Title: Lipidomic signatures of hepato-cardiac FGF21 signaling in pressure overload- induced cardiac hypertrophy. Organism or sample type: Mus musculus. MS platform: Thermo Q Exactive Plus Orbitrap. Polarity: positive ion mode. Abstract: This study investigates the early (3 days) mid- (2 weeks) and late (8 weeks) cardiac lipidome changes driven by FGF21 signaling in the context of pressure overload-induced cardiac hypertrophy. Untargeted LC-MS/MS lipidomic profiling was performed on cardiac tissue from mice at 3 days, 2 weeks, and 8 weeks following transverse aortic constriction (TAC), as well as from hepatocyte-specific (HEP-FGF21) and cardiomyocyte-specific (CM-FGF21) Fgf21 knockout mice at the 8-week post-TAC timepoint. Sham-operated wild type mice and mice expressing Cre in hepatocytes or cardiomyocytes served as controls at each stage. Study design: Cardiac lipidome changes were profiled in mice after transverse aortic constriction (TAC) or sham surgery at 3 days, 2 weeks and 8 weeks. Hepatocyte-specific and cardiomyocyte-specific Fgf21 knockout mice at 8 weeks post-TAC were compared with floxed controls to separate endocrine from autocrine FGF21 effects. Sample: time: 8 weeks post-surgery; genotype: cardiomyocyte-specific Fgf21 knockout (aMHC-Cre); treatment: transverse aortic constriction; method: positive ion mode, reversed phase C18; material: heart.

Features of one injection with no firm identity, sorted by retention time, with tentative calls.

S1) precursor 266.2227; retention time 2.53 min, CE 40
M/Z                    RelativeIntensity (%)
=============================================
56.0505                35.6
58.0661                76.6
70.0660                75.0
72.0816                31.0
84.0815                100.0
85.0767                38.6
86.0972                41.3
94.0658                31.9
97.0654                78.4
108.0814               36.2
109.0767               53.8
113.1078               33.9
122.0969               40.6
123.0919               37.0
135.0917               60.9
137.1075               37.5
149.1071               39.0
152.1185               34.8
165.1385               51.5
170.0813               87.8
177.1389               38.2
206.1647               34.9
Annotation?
Fragments with one fitting formula: 152.1185 C8H14N3+, 137.1075 C8H13N2+, 123.0919 C7H11N2+, 113.1078 C6H13N2+, 109.0767 C6H9N2+, 108.0814 C7H10N+, 97.0654 C6H9O+, 94.0658 C6H8N+, 86.0972 C5H12N+, 85.0767 C4H9N2+, 84.0815 C5H10N+, 72.0816 C4H10N+, 70.0660 C4H8N+. Often a marker: 86.0972 (leucine or isoleucine immonium), 84.0815 (lysine or pipecolate immonium), 70.0660 (proline immonium); isomers are possible. No confident formula. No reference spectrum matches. The spectrum may be mixed.

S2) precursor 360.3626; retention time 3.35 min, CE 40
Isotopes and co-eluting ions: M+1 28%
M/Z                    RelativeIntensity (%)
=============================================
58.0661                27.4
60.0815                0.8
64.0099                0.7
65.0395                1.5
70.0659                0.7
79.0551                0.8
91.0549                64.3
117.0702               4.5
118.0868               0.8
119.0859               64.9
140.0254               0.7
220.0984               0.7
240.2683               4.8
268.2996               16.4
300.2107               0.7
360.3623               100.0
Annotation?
Fragments with one fitting formula: 119.0859 C9H11+, 117.0702 C9H9+, 91.0549 C7H7+. Often a marker: 91.0549 (benzyl or tropylium); isomers are possible. No confident formula. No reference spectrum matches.

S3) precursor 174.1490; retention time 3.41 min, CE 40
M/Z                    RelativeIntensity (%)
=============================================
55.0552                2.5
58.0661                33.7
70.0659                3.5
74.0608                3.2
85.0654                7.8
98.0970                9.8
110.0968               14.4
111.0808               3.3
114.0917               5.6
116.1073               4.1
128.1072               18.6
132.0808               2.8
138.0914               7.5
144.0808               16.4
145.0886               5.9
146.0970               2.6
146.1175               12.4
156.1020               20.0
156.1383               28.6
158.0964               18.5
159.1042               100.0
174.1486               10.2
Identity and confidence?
Ion C9H20NO2+, likely [M+H]+ of C9H19NO2; structure open. The spectrum may be mixed.

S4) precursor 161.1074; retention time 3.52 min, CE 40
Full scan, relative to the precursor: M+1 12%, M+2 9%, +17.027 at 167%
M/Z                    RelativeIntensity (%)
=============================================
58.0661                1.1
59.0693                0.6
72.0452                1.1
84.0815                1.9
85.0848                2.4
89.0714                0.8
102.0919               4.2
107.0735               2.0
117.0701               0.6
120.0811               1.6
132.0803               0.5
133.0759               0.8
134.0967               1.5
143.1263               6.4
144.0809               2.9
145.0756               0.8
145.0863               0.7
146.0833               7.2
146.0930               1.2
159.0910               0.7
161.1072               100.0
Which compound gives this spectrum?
Best ion formula, uncertain: C10H13N2+. The call may need more than this one scan.

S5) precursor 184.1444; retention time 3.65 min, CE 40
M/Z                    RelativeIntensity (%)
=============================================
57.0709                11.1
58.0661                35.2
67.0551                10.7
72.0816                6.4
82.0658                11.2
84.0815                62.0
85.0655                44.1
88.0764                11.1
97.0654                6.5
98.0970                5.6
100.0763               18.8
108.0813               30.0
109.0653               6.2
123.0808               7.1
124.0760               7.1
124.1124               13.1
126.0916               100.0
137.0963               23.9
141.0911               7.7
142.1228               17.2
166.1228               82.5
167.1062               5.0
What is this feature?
Best ion formula, uncertain: C9H18N3O+. Another ion of the same compound would help confirm this. Estimated probability 0.89. The spectrum may be mixed.
Annotated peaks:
  57.0709 C4H9+
  58.0661 C3H8N+
  67.0551 C5H7+
  72.0816 C4H10N+
  82.0658 C5H8N+
  84.0815 C5H10N+
  85.0655 C5H9O+ (C4H9N3 lost)
  88.0764 C4H10NO+ (C5H8N2 lost)
  97.0654 C6H9O+ (C3H9N3 lost)
  98.0970 C6H12N+ (C3H6N2O lost)
  100.0763 C5H10NO+ (C4H8N2 lost)
  108.0813 C7H10N+ (C2H8N2O lost)
  109.0653 C7H9O+ (C2H9N3 lost)
  123.0808 C8H11O+ (CH7N3 lost)
  124.0760 C7H10NO+ (C2H8N2 lost)
  124.1124 C8H14N+ (CH4N2O lost)
  126.0916 C7H12NO+ (C2H6N2 lost)
  142.1228 C8H16NO+ (CH2N2 lost)

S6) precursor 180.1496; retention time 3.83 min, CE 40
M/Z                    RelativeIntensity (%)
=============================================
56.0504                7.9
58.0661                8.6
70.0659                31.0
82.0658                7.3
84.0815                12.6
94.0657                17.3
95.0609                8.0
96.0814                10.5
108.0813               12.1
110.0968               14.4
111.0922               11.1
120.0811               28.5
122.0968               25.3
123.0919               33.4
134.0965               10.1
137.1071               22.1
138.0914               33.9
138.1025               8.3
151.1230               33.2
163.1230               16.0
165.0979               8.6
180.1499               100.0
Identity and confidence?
The ion is C10H18N3+. Estimated probability 0.99. The spectrum may be mixed.
Annotated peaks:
  56.0504 C3H6N+
  58.0661 C3H8N+
  70.0659 C4H8N+
  82.0658 C5H8N+ (C5H10N2 lost)
  84.0815 C5H10N+ (C5H8N2 lost)
  94.0657 C6H8N+ (C4H10N2 lost)
  95.0609 C5H7N2+ (C5H11N lost)
  96.0814 C6H10N+ (C4H8N2 lost)
  108.0813 C7H10N+ (C3H8N2 lost)
  110.0968 C7H12N+ (C3H6N2 lost)
  111.0922 C6H11N2+ (C4H7N lost)
  123.0919 C7H11N2+ (C3H7N lost)
  137.1071 C8H13N2+ (C2H5N lost)
  138.1025 C7H12N3+ (C3H6 lost)
  151.1230 C9H15N2+ (CH3N lost)
  163.1230 C10H15N2+ (NH3 lost)
  180.1499 precursor

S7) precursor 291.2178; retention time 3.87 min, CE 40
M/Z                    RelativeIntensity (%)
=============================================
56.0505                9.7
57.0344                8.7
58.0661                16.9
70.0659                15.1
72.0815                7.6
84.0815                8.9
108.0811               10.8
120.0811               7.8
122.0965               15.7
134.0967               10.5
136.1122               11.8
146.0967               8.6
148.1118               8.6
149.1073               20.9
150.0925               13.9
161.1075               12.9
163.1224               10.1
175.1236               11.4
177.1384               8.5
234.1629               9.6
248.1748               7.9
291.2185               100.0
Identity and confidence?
Fragments with one fitting formula: 150.0925 C9H12NO+, 146.0967 C10H12N+, 108.0811 C7H10N+, 84.0815 C5H10N+, 72.0815 C4H10N+, 70.0659 C4H8N+, 57.0344 C3H5O+. Often a marker: 84.0815 (lysine or pipecolate immonium), 70.0659 (proline immonium); isomers are possible. No confident formula. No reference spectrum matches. The spectrum may be mixed.

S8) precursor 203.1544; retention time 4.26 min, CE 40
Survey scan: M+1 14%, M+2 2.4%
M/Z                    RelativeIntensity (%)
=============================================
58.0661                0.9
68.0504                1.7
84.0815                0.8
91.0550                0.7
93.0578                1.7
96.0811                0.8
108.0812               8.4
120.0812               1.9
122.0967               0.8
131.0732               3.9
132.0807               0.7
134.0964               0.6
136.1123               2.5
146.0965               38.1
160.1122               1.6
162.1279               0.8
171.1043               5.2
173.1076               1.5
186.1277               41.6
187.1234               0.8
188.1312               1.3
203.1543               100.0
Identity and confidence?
The ion is C13H19N2+. Estimated probability 0.96.
Annotated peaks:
  68.0504 C4H6N+
  108.0812 C7H10N+ (C6H9N lost)
  136.1123 C9H14N+ (C4H5N lost)
  146.0965 C10H12N+ (C3H7N lost)
  171.1043 C12H13N+•
  203.1543 precursor

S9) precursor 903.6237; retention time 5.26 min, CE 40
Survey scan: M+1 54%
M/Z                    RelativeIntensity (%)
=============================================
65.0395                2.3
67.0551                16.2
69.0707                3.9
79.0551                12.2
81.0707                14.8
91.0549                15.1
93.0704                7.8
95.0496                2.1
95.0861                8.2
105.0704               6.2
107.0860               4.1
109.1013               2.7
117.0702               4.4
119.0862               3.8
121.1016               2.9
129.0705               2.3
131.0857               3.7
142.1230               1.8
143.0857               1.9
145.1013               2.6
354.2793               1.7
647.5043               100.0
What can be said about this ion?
Fragments with one fitting formula: 105.0704 C8H9+, 95.0861 C7H11+, 93.0704 C7H9+, 91.0549 C7H7+, 81.0707 C6H9+, 79.0551 C6H7+, 67.0551 C5H7+. Often a marker: 91.0549 (benzyl or tropylium); isomers are possible. No confident formula. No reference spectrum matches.

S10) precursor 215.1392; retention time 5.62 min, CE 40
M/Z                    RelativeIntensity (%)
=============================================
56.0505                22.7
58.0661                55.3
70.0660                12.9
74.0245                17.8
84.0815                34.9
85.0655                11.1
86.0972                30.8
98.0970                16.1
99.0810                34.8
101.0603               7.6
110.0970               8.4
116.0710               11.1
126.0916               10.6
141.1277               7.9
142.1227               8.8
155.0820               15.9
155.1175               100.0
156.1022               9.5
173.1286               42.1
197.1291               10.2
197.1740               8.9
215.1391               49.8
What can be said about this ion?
Ion C10H19N2O3+, likely [M+H]+ of C10H18N2O3; structure open. Estimated probability 0.87. The spectrum may be mixed.
Annotated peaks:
  56.0505 C3H6N+
  58.0661 C3H8N+
  70.0660 C4H8N+
  74.0245 C2H4NO2+
  84.0815 C5H10N+
  85.0655 C5H9O+
  86.0972 C5H12N+
  98.0970 C6H12N+
  99.0810 C6H11O+
  101.0603 C5H9O2+
  110.0970 C7H12N+
  116.0710 C5H10NO2+ (C5H9NO lost)
  126.0916 C7H12NO+ (C3H7NO2 lost)
  141.1277 C9H17O+ (CH2N2O2 lost)
  142.1227 C8H16NO+ (C2H3NO2 lost)
  155.0820 C7H11N2O2+ (C3H8O lost)
  156.1022 C8H14NO2+ (C2H5NO lost)
  173.1286 C8H17N2O2+ (C2H2O lost)
  197.1291 C10H17N2O2+ (H2O lost)
  215.1391 precursor

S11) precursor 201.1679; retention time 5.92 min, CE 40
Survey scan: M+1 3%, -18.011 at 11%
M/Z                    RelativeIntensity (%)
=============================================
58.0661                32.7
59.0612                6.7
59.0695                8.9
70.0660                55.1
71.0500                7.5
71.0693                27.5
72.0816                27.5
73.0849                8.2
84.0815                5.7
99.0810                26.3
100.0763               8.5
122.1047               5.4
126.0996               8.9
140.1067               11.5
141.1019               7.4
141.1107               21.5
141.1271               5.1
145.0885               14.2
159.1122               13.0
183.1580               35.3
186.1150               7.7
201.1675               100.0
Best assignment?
The ion is C11H22NO2+. What was isolated is the M+1 isotope of that ion.

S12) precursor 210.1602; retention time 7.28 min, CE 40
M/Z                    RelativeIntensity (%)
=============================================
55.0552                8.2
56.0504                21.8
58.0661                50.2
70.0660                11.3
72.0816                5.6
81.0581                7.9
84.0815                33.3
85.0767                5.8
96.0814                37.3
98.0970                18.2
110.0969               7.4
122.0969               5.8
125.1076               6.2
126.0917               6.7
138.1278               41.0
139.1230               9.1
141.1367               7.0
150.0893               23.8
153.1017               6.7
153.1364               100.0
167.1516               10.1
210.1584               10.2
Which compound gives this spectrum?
The ion is C11H20N3O+. Another ion of the same compound would help confirm this. Estimated probability 0.92. The spectrum may be mixed.
Annotated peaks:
  55.0552 C4H7+
  56.0504 C3H6N+
  58.0661 C3H8N+
  70.0660 C4H8N+
  72.0816 C4H10N+
  84.0815 C5H10N+
  85.0767 C4H9N2+
  96.0814 C6H10N+
  98.0970 C6H12N+
  110.0969 C7H12N+
  125.1076 C7H13N2+ (C4H7NO lost)
  126.0917 C7H12NO+ (C4H8N2 lost)
  138.1278 C9H16N+ (C2H4N2O lost)
  139.1230 C8H15N2+ (C3H5NO lost)

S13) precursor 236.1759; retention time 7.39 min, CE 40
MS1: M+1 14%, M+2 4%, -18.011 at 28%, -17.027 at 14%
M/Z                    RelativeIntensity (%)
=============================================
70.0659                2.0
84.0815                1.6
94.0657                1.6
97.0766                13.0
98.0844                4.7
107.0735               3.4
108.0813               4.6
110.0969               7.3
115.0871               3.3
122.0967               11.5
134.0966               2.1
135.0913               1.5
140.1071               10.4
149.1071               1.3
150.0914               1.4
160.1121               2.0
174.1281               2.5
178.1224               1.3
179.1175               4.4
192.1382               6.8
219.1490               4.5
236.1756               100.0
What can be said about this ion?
Ion C13H22N3O+, likely [M+NH4]+ of C13H18N2O; structure open. Another ion of the same compound would help confirm this. Estimated probability 0.71.
Annotated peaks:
  70.0659 C4H8N+
  84.0815 C5H10N+
  94.0657 C6H8N+
  97.0766 C5H9N2+
  107.0735 C7H9N+•
  108.0813 C7H10N+
  110.0969 C7H12N+
  115.0871 C5H11N2O+
  140.1071 C8H14NO+ (C5H8N2 lost)
  150.0914 C9H12NO+ (C4H10N2 lost)
  160.1121 C11H14N+ (C2H8N2O lost)
  174.1281 C12H16N+ (CH6N2O lost)
  236.1756 precursor

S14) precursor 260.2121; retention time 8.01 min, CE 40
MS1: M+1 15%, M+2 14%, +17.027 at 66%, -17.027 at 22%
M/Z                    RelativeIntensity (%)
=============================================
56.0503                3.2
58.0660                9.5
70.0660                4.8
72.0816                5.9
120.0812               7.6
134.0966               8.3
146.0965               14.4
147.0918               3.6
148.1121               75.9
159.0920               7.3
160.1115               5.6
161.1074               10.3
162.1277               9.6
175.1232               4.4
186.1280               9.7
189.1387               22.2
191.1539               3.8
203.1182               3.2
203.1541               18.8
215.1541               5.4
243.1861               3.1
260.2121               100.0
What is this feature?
Best ion formula, uncertain: C16H26N3+. Another ion of the same compound would help confirm this. Estimated probability 0.83.
Annotated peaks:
  56.0503 C3H6N+
  58.0660 C3H8N+
  70.0660 C4H8N+
  72.0816 C4H10N+
  146.0965 C10H12N+
  147.0918 C9H11N2+
  148.1121 C10H14N+
  159.0920 C10H11N2+
  161.1074 C10H13N2+ (C6H13N lost)
  162.1277 C11H16N+ (C5H10N2 lost)
  175.1232 C11H15N2+ (C5H11N lost)
  186.1280 C13H16N+ (C3H10N2 lost)
  189.1387 C12H17N2+ (C4H9N lost)
  243.1861 C16H23N2+ (NH3 lost)
  260.2121 precursor

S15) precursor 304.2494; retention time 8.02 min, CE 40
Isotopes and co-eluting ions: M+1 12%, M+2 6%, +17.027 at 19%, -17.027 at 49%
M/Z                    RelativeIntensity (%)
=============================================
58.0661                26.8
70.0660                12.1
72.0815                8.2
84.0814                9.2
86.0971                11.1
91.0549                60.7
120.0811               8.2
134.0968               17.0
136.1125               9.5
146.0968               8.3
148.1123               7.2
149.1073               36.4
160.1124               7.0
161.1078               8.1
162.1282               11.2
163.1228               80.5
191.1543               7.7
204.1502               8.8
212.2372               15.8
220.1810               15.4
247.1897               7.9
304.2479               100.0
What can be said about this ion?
Fragments with one fitting formula: 161.1078 C10H13N2+, 91.0549 C7H7+, 86.0971 C5H12N+, 84.0814 C5H10N+, 72.0815 C4H10N+, 70.0660 C4H8N+. Often a marker: 91.0549 (benzyl or tropylium), 70.0660 (proline immonium); isomers are possible. No confident formula. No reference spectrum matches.

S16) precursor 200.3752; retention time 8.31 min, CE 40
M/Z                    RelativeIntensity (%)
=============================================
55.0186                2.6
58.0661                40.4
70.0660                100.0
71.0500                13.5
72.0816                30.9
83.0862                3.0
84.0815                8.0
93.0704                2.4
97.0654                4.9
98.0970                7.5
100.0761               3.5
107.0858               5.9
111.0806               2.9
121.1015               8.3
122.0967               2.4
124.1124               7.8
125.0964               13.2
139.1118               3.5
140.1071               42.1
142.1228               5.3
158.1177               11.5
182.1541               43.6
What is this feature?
No confident formula. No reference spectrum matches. The spectrum may be mixed.

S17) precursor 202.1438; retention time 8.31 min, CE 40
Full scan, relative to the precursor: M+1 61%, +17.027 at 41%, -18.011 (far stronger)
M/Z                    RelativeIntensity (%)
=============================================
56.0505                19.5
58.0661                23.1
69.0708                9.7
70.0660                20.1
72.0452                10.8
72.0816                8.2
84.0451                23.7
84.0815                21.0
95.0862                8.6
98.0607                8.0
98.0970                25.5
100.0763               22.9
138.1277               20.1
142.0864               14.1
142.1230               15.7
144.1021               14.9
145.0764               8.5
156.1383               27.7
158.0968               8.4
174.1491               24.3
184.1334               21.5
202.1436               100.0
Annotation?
Losses from the precursor: H2O to 184.1334, CO to 174.1491, CH2O2 to 156.1383, CH2O2 + H2O to 138.1277. Fragments with one fitting formula: 100.0763 C5H10NO+, 98.0970 C6H12N+, 98.0607 C5H8NO+, 95.0862 C7H11+, 84.0815 C5H10N+, 84.0451 C4H6NO+, 72.0816 C4H10N+, 72.0452 C3H6NO+, 70.0660 C4H8N+, 69.0708 C5H9+. Often a marker: 84.0815 (lysine or pipecolate immonium), 84.0451 (glutamate or glutamine fragment), 70.0660 (proline immonium); isomers are possible. No confident formula. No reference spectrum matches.

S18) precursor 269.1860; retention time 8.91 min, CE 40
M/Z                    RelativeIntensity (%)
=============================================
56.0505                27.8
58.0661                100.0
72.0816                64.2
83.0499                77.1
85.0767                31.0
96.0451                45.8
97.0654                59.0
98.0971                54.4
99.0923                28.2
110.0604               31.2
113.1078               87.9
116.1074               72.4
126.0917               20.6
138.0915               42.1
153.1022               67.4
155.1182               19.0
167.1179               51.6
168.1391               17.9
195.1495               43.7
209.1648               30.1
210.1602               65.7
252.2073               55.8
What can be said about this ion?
Losses from the precursor: C2H4O2 to 209.1648. Fragments with one fitting formula: 168.1391 C10H18NO+, 126.0917 C7H12NO+, 116.1074 C6H14NO+, 113.1078 C6H13N2+, 110.0604 C6H8NO+, 99.0923 C5H11N2+, 98.0971 C6H12N+, 97.0654 C6H9O+, 96.0451 C5H6NO+, 85.0767 C4H9N2+, 83.0499 C5H7O+, 72.0816 C4H10N+. No confident formula. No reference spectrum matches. The spectrum may be mixed.

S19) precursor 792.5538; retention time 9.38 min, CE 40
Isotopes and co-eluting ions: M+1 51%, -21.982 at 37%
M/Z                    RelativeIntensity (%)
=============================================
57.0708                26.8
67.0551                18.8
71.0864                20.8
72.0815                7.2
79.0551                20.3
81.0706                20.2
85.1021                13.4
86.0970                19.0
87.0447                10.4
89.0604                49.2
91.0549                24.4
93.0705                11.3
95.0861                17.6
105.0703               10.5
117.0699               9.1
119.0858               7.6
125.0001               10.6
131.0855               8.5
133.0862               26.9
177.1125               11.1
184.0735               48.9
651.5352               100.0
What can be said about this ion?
The ion is C45H79NO8P+. Likely class: Glycerophospholipids. Estimated probability 0.94.
Annotated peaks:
  57.0708 C4H9+
  67.0551 C5H7+
  71.0864 C5H11+
  72.0815 C4H10N+
  79.0551 C6H7+
  81.0706 C6H9+
  85.1021 C6H13+
  86.0970 C5H12N+
  87.0447 C4H7O2+
  91.0549 C7H7+
  93.0705 C7H9+
  95.0861 C7H11+
  105.0703 C8H9+
  117.0699 C9H9+
  119.0858 C9H11+
  125.0001 C2H6O4P+
  131.0855 C10H11+
  184.0735 C5H15NO4P+

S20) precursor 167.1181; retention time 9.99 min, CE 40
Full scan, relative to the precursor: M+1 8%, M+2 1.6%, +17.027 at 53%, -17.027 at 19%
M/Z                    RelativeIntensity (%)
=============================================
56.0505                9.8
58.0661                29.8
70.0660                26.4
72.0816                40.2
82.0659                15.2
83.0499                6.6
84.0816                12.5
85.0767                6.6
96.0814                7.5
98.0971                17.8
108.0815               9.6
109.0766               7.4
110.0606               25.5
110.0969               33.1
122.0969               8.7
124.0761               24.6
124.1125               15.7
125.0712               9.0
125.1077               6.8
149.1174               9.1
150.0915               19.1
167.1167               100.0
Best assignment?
Losses from the precursor: NH3 to 150.0915, C2H2O to 125.1077, C3H6 to 125.0712, HNCO to 124.1125. Fragments with one fitting formula: 125.1077 C7H13N2+, 125.0712 C6H9N2O+, 124.1125 C8H14N+, 124.0761 C7H10NO+, 110.0969 C7H12N+, 110.0606 C6H8NO+, 109.0766 C6H9N2+, 108.0815 C7H10N+, 98.0971 C6H12N+, 96.0814 C6H10N+, 85.0767 C4H9N2+, 84.0816 C5H10N+, 83.0499 C5H7O+, 82.0659 C5H8N+, 72.0816 C4H10N+, 70.0660 C4H8N+. Often a marker: 84.0816 (lysine or pipecolate immonium), 70.0660 (proline immonium); isomers are possible. No confident formula. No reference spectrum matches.

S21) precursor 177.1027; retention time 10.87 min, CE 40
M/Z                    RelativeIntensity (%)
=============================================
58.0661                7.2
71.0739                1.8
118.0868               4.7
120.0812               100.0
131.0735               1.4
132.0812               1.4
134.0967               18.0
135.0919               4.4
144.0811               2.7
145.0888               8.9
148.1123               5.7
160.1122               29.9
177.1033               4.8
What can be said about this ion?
No confident formula. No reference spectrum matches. The spectrum may be mixed.

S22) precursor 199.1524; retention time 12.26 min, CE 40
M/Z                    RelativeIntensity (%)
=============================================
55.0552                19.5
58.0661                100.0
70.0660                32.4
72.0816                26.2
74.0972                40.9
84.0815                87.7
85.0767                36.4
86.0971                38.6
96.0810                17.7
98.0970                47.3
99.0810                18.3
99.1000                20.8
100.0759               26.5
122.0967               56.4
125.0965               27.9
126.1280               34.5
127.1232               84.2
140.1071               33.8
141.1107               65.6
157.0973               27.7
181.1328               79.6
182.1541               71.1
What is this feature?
The ion is C11H20NO2+. What was isolated is the M+1 isotope of that ion. Estimated probability 0.95. The spectrum may be mixed.
